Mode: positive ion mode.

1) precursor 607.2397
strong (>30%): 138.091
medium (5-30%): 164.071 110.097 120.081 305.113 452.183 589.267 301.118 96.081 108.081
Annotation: Low-mass fragments fit 138.091 C8H12NO+, 120.081 C8H10N+, 110.097 C7H12N+, 108.081 C7H10N+, 96.081 C6H10N+. Commonly read as 120.081 (phenylalanine immonium), though other structures fit. Energy setting: 27.5.

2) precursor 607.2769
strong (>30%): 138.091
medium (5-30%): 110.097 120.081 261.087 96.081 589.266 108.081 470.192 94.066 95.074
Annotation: Low-mass fragments fit 138.091 C8H12NO+, 120.081 C8H10N+, 110.097 C7H12N+, 108.081 C7H10N+, 96.081 C6H10N+, 94.066 C6H8N+. Commonly read as 120.081 (phenylalanine immonium), though other structures fit. Ranked ion formulas (unconfirmed): C32H39N4O8+ 0.19. Energy setting: 27.5.

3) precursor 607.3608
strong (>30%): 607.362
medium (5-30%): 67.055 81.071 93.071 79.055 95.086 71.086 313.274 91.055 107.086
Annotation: Low-mass fragments fit 107.086 C8H11+, 95.086 C7H11+, 93.071 C7H9+, 91.055 C7H7+, 79.055 C6H7+. Commonly read as 91.055 (benzyl or tropylium), though other structures fit. Energy setting: 27.5.

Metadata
Study organism: Lygodium japonicum
Acquired on: Q Exactive
Project: Reference metabolome of Lygodium japonicum, several tissues, redundant spectra removed
